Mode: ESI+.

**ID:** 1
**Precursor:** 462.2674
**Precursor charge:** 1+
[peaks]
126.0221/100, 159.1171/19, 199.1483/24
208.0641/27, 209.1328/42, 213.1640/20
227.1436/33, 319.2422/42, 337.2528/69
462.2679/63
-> Ion formula probably C26H40NO4S+. (p = 0.64). Observed at 261 s.
Peaks:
  462.2679 C26H40NO4S+ (precursor)
  337.2528 C24H33O+
  319.2422 C24H31+
  227.1436 C16H19O+
  213.1640 C16H21+
  209.1328 C16H17+
  208.0641 C7H14NO4S+
  199.1483 C15H19+
  159.1171 C12H15+
  126.0221 C2H8NO3S+

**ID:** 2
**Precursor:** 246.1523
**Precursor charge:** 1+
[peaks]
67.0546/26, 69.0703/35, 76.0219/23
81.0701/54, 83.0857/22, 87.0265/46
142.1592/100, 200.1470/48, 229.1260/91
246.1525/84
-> [M+H]+ of C12H23NO2S, probably 2-octyl-1,3-thiazolidine-4-carboxylic acid, CCCCCCCCC1NC(C(=O)O)CS1. Likely class: Carboxylic acids and derivatives. (p = 0.70). Observed at 261 s.
Peaks:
  246.1525 C12H24NO2S+ (precursor)
  229.1260 C12H21O2S+
  200.1470 C11H22NS+
  142.1592 C9H20N+
  87.0265 C4H7S+
  83.0857 C6H11+
  81.0701 C6H9+
  76.0219 C2H6NS+
  69.0703 C5H9+
  67.0546 C5H7+
Structure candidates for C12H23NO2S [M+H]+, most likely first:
  70% 2-octyl-1,3-thiazolidine-4-carboxylic acid, CCCCCCCCC1NC(C(=O)O)CS1
  30% other

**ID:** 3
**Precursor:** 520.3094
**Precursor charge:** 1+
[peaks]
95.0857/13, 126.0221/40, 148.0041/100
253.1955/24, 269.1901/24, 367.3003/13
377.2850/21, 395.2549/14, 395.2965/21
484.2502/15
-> Ion formula probably C27H47NNaO5S+. This scan alone may not settle the call. (p = 0.65). Observed at 261 s.
Peaks:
  395.2965 C22H44NaO2S+
  377.2850 C22H42NaOS+
  126.0221 C2H8NO3S+
  95.0857 C7H11+

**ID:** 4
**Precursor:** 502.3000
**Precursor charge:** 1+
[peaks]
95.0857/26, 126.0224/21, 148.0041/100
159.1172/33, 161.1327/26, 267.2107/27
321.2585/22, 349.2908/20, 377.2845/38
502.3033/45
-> By mass alone: 161.1327 C12H17+, 159.1172 C12H15+, 95.0857 C7H11+. Observed at 262 s.

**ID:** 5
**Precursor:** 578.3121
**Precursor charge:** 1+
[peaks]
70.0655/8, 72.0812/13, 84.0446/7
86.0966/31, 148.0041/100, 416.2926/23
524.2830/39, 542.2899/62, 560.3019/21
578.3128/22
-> Ion formula probably C29H49NNaO7S+. This scan alone may not settle the call. (p = 0.74). Observed at 262 s.
Peaks:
  578.3128 C29H49NNaO7S+ (precursor)
  560.3019 C29H47NNaO6S+
  86.0966 C5H12N+
  84.0446 C4H6NO+
  72.0812 C4H10N+
  70.0655 C4H8N+

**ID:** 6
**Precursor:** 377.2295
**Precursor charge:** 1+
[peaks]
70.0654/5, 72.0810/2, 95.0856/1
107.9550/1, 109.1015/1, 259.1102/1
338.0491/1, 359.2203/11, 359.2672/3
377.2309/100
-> Neutral losses: H2O to 359.2203. By mass alone: 109.1015 C8H13+, 95.0856 C7H11+, 72.0810 C4H10N+, 70.0654 C4H8N+. Commonly read as 70.0654 (proline immonium), though other structures fit. Observed at 263 s.

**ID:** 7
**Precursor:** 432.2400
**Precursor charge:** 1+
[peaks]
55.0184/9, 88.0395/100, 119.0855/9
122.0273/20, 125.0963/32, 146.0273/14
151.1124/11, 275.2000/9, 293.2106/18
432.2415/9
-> Ion formula probably C21H38NO6S+. (p = 0.74). Observed at 264 s.
Peaks:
  432.2415 C21H38NO6S+ (precursor)
  293.2106 C18H29O3+
  275.2000 C18H27O2+
  151.1124 C10H15O+
  146.0273 C5H8NO2S+
  125.0963 C8H13O+
  122.0273 C3H8NO2S+
  119.0855 C9H11+
  88.0395 C3H6NO2+
  55.0184 C3H3O+

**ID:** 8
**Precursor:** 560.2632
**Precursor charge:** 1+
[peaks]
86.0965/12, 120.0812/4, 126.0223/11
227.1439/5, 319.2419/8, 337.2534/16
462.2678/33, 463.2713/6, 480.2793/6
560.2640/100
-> By mass alone: 120.0812 C8H10N+, 86.0965 C5H12N+. Commonly read as 86.0965 (leucine or isoleucine immonium), though other structures fit. Formula candidates: C28H43NNaO7S+, score 0.11. Observed at 267 s.

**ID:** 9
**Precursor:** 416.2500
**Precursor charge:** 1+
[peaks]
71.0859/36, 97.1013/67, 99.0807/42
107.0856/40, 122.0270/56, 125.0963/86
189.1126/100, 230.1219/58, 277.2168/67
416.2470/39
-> By mass alone: 125.0963 C8H13O+, 107.0856 C8H11+, 99.0807 C6H11O+, 97.1013 C7H13+, 71.0859 C5H11+. Observed at 267 s.

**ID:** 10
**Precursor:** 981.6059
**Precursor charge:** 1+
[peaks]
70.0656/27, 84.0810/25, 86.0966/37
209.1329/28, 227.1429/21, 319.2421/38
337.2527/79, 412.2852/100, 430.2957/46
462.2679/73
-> By mass alone: 86.0966 C5H12N+, 84.0810 C5H10N+, 70.0656 C4H8N+. Commonly read as 86.0966 (leucine or isoleucine immonium), 84.0810 (lysine or pipecolate immonium), 70.0656 (proline immonium), though other structures fit. Observed at 268 s.

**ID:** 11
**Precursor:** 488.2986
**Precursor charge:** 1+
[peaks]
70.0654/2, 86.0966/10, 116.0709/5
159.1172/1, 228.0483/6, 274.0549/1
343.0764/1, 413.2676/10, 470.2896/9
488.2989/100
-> [M+Na]+ of C26H43NO6; probably glycocholic acid, CC(CCC(=O)NCC(=O)O)C1CCC2C3C(O)CC4CC(O)CCC4(C)C3CC(O)C12C or a near isomer. Likely class: Steroids and steroid derivatives. (p = 0.78). Observed at 268 s.
Peaks:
  488.2989 C26H43NNaO6+ (precursor)
  470.2896 C26H41NNaO5+
  413.2676 C24H38NaO4+
  228.0483 C7H11NNaO6+
  159.1172 C12H15+
  116.0709 C5H10NO2+
  86.0966 C5H12N+
  70.0654 C4H8N+

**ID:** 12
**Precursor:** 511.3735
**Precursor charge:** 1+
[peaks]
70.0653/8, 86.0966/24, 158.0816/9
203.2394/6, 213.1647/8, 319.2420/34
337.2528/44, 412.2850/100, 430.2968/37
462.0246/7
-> By mass alone: 158.0816 C7H12NO3+, 86.0966 C5H12N+, 70.0653 C4H8N+. Commonly read as 86.0966 (leucine or isoleucine immonium), though other structures fit. Observed at 268 s.

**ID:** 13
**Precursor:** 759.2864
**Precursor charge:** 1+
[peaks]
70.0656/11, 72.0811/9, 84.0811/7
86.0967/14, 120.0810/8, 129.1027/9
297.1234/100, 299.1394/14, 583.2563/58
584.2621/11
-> Ion formula probably C39H43N4O12+. Likely class: Tetrapyrroles and derivatives. (p = 0.75). Observed at 269 s.
Peaks:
  583.2563 C33H35N4O6+
  299.1394 C17H19N2O3+
  297.1234 C17H17N2O3+
  120.0810 C8H10N+
  86.0967 C5H12N+
  84.0811 C5H10N+
  72.0811 C4H10N+
  70.0656 C4H8N+

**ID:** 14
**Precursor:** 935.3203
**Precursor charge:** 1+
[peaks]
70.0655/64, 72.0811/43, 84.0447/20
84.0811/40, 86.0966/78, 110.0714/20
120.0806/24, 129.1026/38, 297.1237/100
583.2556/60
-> By mass alone: 120.0806 C8H10N+, 110.0714 C5H8N3+, 86.0966 C5H12N+, 84.0811 C5H10N+, 84.0447 C4H6NO+, 72.0811 C4H10N+, 70.0655 C4H8N+. Commonly read as 120.0806 (phenylalanine immonium), 110.0714 (histidine immonium), 86.0966 (leucine or isoleucine immonium), though other structures fit. Observed at 269 s.

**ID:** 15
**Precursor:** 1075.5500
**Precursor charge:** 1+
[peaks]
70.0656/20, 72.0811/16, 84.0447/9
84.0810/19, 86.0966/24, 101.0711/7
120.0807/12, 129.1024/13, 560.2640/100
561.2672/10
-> By mass alone: 120.0807 C8H10N+, 101.0711 C4H9N2O+, 86.0966 C5H12N+, 84.0810 C5H10N+, 84.0447 C4H6NO+, 72.0811 C4H10N+, 70.0656 C4H8N+. Commonly read as 86.0966 (leucine or isoleucine immonium), 84.0810 (lysine or pipecolate immonium), 70.0656 (proline immonium), though other structures fit. Observed at 270 s.

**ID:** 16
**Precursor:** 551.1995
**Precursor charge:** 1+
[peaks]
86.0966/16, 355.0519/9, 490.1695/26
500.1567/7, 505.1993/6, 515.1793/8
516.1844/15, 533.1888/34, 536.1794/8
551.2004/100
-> Neutral losses: H2O to 533.1888, 2 H2O to 515.1793. By mass alone: 86.0966 C5H12N+. Formula candidates: C24H31N4O11+, score 0.08. Observed at 270 s.

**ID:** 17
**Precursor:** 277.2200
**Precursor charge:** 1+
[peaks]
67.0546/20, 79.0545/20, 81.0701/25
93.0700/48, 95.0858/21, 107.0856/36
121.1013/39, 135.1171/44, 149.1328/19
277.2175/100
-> By mass alone: 67.0546 C5H7+. Formula candidates: C15H33O2S+, score 0.10. Observed at 273 s.

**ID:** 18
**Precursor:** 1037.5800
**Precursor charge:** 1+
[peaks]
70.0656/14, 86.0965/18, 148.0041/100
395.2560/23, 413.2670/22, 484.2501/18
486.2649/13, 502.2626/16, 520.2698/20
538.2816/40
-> By mass alone: 86.0965 C5H12N+, 70.0656 C4H8N+. Commonly read as 86.0965 (leucine or isoleucine immonium), though other structures fit. Observed at 274 s.

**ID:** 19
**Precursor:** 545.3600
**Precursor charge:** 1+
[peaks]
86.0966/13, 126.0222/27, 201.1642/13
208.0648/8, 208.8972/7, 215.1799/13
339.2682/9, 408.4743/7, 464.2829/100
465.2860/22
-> [M+NH4]+ of C28H49NO6S; a weak lead is CCOC1CCC2(C)C(C1)CC(O)C1C2CCC2(C)C(C(C)CCC(=O)NCCS(=O)(=O)O)CCC12 or something close to it. (p = 0.50). Observed at 274 s.
Peaks:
  464.2829 C26H42NO4S+
  215.1799 C16H23+
  208.0648 C7H14NO4S+
  201.1642 C15H21+
  126.0222 C2H8NO3S+
  86.0966 C5H12N+
Structure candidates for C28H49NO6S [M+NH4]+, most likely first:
  38% CCOC1CCC2(C)C(C1)CC(O)C1C2CCC2(C)C(C(C)CCC(=O)NCCS(=O)(=O)O)CCC12
  25% CCOC1CC2CC(O)CCC2(C)C2CCC3(C)C(C(C)CCC(=O)NCCS(=O)(=O)O)CCC3C12
  8% COC1CCC2(C)C(C1)CC(OC)C1C2CCC2(C)C(C(C)CCC(=O)NCCS(=O)(=O)O)CCC12
  29% other

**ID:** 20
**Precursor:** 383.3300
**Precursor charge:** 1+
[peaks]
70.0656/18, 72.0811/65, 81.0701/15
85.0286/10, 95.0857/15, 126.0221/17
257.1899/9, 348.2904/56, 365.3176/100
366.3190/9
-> By mass alone: 95.0857 C7H11+, 85.0286 C4H5O2+, 81.0701 C6H9+, 72.0811 C4H10N+, 70.0656 C4H8N+. Commonly read as 70.0656 (proline immonium), though other structures fit. Observed at 275 s.

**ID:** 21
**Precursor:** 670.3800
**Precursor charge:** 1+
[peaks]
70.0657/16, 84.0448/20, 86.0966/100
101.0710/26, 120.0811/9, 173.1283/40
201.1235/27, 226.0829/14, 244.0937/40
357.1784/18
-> C34H56NO12+; most likely C34H55NO12 as [M+H]+. No structure assigned. This scan alone may not settle the call. (p = 0.85). Observed at 276 s.
Peaks:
  357.1784 C17H27NO7+•
  244.0937 C11H16O6+•
  120.0811 C8H10N+
  86.0966 C5H12N+
  84.0448 C4H6NO+
  70.0657 C4H8N+
Structure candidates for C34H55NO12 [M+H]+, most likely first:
  18% C[N+](C)(C)CC(CC(=O)[O-])OC(=O)CCCCCCCCCCCCCCc1cc(O)cc(OC2OC(C(=O)O)C(O)C(O)C2O)c1 (in silico)
  82% other

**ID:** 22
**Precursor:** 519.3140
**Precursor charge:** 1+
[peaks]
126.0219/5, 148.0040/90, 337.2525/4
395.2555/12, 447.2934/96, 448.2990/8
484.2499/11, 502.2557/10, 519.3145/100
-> Ion formula probably C24H48NaO10+. This scan alone may not settle the call. Observed at 277 s.

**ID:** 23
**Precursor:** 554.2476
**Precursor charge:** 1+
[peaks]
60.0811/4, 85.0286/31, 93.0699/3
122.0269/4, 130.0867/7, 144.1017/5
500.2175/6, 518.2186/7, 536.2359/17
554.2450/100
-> Neutral losses: 3 H2O to 500.2175. By mass alone: 130.0867 C6H12NO2+, 93.0699 C7H9+, 85.0286 C4H5O2+, 60.0811 C3H10N+. Commonly read as 85.0286 (the acylcarnitine marker), though other structures fit. Formula candidates: C27H37N3NaO8+, score 0.19; C23H41ClN3O10+, score 0.08. Observed at 278 s.

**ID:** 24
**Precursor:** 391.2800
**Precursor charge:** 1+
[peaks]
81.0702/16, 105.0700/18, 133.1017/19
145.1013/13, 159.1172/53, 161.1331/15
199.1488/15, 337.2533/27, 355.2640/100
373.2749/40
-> By mass alone: 161.1331 C12H17+, 159.1172 C12H15+, 145.1013 C11H13+, 133.1017 C10H13+, 105.0700 C8H9+, 81.0702 C6H9+. Observed at 278 s.

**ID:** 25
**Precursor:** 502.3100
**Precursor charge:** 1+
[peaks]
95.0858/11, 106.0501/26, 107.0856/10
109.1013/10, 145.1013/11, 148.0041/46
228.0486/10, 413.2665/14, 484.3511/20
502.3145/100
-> By mass alone: 145.1013 C11H13+, 109.1013 C8H13+, 107.0856 C8H11+, 106.0501 C3H8NO3+, 95.0858 C7H11+. Observed at 279 s.

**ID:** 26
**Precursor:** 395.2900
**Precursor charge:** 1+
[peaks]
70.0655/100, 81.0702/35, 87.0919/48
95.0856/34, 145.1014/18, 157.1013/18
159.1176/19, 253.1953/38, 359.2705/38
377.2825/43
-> Neutral losses: 2 H2O to 359.2705. By mass alone: 159.1176 C12H15+, 157.1013 C12H13+, 145.1014 C11H13+, 95.0856 C7H11+, 87.0919 C4H11N2+, 81.0702 C6H9+, 70.0655 C4H8N+. Commonly read as 70.0655 (proline immonium), though other structures fit. Observed at 280 s.

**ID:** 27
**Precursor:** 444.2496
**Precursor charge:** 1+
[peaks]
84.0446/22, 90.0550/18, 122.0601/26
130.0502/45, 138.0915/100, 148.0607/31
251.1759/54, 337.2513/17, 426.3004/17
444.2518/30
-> Formula candidates: C24H34N3O5+, score 0.63. If right, neutral C24H33N3O5, [M+H]+. Assuming C24H34N3O5+: fragments: 251.1759 C14H23N2O2+, 148.0607 C5H10NO4+, 138.0915 C8H12NO+, 130.0502 C5H8NO3+, 122.0601 C7H8NO+, 90.0550 C3H8NO2+, 84.0446 C4H6NO+. Observed at 280 s.

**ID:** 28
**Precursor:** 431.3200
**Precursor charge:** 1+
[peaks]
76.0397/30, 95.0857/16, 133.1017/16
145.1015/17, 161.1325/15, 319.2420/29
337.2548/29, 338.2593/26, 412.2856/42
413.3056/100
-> Ion formula probably C23H44NO6+. What was isolated is the M+1 isotope of that ion. Observed at 282 s.

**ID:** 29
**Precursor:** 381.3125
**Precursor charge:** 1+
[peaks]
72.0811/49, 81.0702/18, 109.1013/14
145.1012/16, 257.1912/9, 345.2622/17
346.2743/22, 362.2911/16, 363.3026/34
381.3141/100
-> Neutral losses: H2O to 363.3026. Formula candidates: C22H41N2O3+, score 0.84. If right, neutral C22H40N2O3, [M+H]+. Assuming C22H41N2O3+: fragments: 363.3026 C22H39N2O2+, 346.2743 C22H36NO2+, 145.1012 C11H13+, 109.1013 C8H13+, 81.0702 C6H9+, 72.0811 C4H10N+. Observed at 283 s.

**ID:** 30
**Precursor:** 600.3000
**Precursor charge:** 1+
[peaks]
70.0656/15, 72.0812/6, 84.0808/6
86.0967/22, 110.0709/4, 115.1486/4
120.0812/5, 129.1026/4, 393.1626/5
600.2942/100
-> By mass alone: 120.0812 C8H10N+, 115.1486 C8H19+, 110.0709 C5H8N3+, 86.0967 C5H12N+, 84.0808 C5H10N+, 72.0812 C4H10N+, 70.0656 C4H8N+. Commonly read as 120.0812 (phenylalanine immonium), 110.0709 (histidine immonium), 86.0967 (leucine or isoleucine immonium), though other structures fit. Observed at 283 s.

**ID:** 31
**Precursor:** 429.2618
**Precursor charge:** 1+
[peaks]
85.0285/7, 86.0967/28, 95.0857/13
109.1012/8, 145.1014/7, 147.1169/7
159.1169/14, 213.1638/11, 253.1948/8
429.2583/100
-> By mass alone: 159.1169 C12H15+, 147.1169 C11H15+, 145.1014 C11H13+, 109.1012 C8H13+, 95.0857 C7H11+, 86.0967 C5H12N+, 85.0285 C4H5O2+. Commonly read as 86.0967 (leucine or isoleucine immonium), though other structures fit. Observed at 284 s.

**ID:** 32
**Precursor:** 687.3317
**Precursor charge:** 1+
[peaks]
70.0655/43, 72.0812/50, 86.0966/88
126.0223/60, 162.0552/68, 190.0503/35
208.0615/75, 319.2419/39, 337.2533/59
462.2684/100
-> By mass alone: 86.0966 C5H12N+, 72.0812 C4H10N+, 70.0655 C4H8N+. Commonly read as 86.0966 (leucine or isoleucine immonium), 70.0655 (proline immonium), though other structures fit. Observed at 284 s.

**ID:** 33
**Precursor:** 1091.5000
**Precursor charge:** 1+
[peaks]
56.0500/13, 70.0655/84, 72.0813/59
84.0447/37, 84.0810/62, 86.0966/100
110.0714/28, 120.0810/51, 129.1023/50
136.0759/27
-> By mass alone: 136.0759 C8H10NO+, 120.0810 C8H10N+, 110.0714 C5H8N3+, 86.0966 C5H12N+, 84.0810 C5H10N+, 84.0447 C4H6NO+, 72.0813 C4H10N+, 70.0655 C4H8N+, 56.0500 C3H6N+. Commonly read as 136.0759 (tyrosine immonium), 120.0810 (phenylalanine immonium), 110.0714 (histidine immonium), though other structures fit. Observed at 285 s.

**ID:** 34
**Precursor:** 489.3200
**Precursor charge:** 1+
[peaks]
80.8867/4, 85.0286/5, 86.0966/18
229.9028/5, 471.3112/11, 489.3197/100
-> Neutral losses: H2O to 471.3112. By mass alone: 86.0966 C5H12N+, 85.0286 C4H5O2+. Commonly read as 86.0966 (leucine or isoleucine immonium), though other structures fit. Formula candidates: C28H42N4NaO2+, score 0.12. Observed at 287 s.

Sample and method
Organism: Mus musculus
Mass spectrometer: Q Exactive
Preparation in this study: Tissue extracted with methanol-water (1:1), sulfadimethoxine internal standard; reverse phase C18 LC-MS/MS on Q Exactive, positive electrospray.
Extract: methanol-water (1:1)
Method: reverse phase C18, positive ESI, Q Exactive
Material: jejunum
Data set: ABX 3D Mouse Plates 1-16
